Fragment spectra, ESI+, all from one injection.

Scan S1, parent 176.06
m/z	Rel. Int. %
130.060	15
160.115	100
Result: Reads as inorganic or metal-containing ion. A better scan would help confirm this. Retention time: 964 s.

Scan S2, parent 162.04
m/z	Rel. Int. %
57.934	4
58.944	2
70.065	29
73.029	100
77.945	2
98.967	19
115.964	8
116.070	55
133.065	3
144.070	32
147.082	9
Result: Low-mass fragments fit 73.029 C3H5O2+. No confident formula. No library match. Retention time: 964 s.

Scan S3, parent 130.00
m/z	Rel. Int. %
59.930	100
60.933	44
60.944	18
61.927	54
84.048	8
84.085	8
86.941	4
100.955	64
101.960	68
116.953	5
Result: Reads as inorganic or metal-containing ion. Retention time: 963 s.

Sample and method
Organism or sample type: Mus musculus
MS platform: ABI Sciex 5600 TripleTOF
Treatment: none (chow diet)
Material: serum
Genotype: Ahr knockout (Ahr-/-)
Run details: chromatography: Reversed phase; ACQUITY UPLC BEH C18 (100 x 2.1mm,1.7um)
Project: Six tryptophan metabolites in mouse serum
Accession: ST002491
